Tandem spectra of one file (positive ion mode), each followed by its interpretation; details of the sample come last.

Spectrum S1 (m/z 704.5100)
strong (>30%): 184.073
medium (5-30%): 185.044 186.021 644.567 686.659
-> Tentatively the lipid PC 30:2 (C38H72NO8P, [M+H]+). The selected precursor is its M+2 isotope peak. Retention time: 2831 s.

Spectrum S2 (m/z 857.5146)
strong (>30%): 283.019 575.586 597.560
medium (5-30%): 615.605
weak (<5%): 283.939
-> Tentatively the lipid PI 34:2 (C43H79O13P, [M+Na]+). Retention time: 2836 s.

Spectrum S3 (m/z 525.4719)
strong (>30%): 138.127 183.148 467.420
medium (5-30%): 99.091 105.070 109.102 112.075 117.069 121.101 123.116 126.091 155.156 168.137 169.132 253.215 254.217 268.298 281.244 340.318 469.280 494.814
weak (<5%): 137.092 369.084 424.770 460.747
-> Small ions: 138.127 C9H16N+, 123.116 C9H15+, 121.101 C9H13+, 117.069 C9H9+, 109.102 C8H13+, 105.070 C8H9+, 99.091 C5H11N2+. Formula candidates: C30H61N4O3+ 0.19. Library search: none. Retention time: 2838 s.

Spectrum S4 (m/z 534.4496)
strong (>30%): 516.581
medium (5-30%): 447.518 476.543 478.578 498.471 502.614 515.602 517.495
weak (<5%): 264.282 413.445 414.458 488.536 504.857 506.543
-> Ion formula probably C33H60NO4+. This scan alone may not settle the call. Much of the strong signal is not assigned to this ion. Retention time: 2843 s.

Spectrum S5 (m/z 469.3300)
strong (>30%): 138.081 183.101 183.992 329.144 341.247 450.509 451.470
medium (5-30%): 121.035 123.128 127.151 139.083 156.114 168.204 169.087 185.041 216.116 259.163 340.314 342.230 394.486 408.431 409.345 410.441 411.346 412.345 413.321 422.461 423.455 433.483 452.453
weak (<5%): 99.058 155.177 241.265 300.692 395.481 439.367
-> Ion formula probably C30H45O4+. Retention time: 2854 s.

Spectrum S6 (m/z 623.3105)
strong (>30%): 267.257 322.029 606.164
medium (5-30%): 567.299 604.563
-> Ion formula probably C38H43N2O6+. Much of the strong signal is not assigned to this ion. Retention time: 2866 s.

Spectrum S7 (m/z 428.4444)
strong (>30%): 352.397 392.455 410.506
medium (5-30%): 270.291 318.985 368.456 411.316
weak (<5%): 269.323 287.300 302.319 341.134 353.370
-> Ion formula probably C27H58NO2+. Retention time: 2883 s.

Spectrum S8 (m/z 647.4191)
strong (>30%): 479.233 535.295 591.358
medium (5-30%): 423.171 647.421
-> Losses from the precursor: C4H8 to 591.358. Formula candidates: C30H63O14+ 0.32. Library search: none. Retention time: 2885 s.

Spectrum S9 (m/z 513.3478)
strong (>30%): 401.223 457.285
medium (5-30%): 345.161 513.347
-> Ion formula probably C32H50O3P+. Retention time: 2890 s.
Possible structures for C32H49O3P [M+H]+ (probability): 0.12 CC(C)COp1oc2c(C(C)(C)C)cc(C(C)(C)C)cc2c2cc(C(C)(C)C)cc(C(C)(C)C)c2o1; 0.08 CCCCOp1oc2c(C(C)(C)C)cc(C(C)(C)C)cc2c2cc(C(C)(C)C)cc(C(C)(C)C)c2o1 (in silico); 0.04 CC(C)COp1oc2c(CC(C)C)cc(CC(C)C)cc2c2cc(CC(C)C)cc(CC(C)C)c2o1; 0.76 not listed
Annotated peaks: 345.161: C20H26O3P+ (C12H24 lost); 401.223: C24H34O3P+ (C8H16 lost); 457.285: C28H42O3P+ (C4H8 lost); 513.347: C32H50O3P+ precursor

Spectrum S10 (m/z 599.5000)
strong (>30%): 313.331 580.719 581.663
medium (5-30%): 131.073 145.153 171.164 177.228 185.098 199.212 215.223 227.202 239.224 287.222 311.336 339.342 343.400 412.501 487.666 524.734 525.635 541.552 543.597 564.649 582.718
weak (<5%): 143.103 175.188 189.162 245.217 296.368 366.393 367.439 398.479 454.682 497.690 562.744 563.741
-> Ion formula probably C39H67O4+. Much of the strong signal is not assigned to this ion. Retention time: 2894 s.

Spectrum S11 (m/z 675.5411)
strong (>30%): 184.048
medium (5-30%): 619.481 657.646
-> Ion formula probably C37H76N2O6P+. Retention time: 2900 s.

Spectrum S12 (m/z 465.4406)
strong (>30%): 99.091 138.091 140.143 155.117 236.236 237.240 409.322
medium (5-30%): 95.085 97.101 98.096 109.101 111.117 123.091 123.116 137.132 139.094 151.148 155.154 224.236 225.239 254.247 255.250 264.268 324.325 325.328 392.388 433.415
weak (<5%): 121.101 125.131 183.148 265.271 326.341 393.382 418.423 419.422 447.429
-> Losses from the precursor: CH4O to 433.415. Formula candidates: C29H57N2O2+ 0.68. If C29H57N2O2+: assigned ions: 447.429 C29H55N2O+, 433.415 C28H53N2O+, 393.382 C25H49N2O+, 392.388 C26H50NO+, 326.341 C21H44NO+, 324.325 C21H42NO+, 264.268 C18H34N+, 254.247 C16H32NO+, 236.236 C16H30N+, 224.236 C15H30N+, 183.148 C10H19N2O+, 155.154 C9H19N2+, 155.117 C8H15N2O+, 151.148 C11H19+, 140.143 C9H18N+, 138.091 C8H12NO+, 137.132 C10H17+, 125.131 C9H17+, 123.116 C9H15+, 123.091 C7H11N2+, 121.101 C9H13+, 111.117 C8H15+, 109.101 C8H13+, 99.091 C5H11N2+, 98.096 C6H12N+, 97.101 C7H13+, 95.085 C7H11+. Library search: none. Retention time: 2921 s.

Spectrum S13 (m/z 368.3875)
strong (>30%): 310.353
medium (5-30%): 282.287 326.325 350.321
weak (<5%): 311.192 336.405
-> Ion formula probably C24H50NO+. Much of the strong signal is not assigned to this ion. Retention time: 2935 s.

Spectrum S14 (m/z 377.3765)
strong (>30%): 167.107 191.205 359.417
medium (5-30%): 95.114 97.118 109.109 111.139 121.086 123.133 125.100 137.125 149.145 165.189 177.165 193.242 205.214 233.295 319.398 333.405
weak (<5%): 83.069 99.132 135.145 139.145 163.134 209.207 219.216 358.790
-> Ion formula probably C26H49O+. This scan alone may not settle the call. Much of the strong signal is not assigned to this ion. Retention time: 2944 s.

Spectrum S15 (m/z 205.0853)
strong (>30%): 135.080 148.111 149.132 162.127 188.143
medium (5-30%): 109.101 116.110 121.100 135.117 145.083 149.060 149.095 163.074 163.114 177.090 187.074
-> Ion formula probably C12H13O3+. The call may need more than this one scan. Retention time: 2944 s.

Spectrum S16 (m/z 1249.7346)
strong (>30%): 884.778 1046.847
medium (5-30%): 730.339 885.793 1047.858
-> Tentatively CCCCCCCCCCCCCC=CC(O)C(COC1OC(CO)C(OC2OC(CO)C(OC3OC(CO)C(O)C(O)C3NC(C)=O)C(OC3OC(CO)C(O)C(O)C3O)C2O)C(O)C1O)NC(=O)CCCCCCCCCCCCCCC or a related isomer (C60H110N2O23, [M+Na]+). This scan alone may not settle the call. Retention time: 2946 s.

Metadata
Organism: Homo sapiens
Acquired on: LTQ Orbitrap Velos
This injection: time: 48 h; method: lipidomics LC-MS/MS positive mode, HSS T3 column, LTQ Orbitrap Velos; material: primary human airway epithelial cells; treatment: mock infection
Study: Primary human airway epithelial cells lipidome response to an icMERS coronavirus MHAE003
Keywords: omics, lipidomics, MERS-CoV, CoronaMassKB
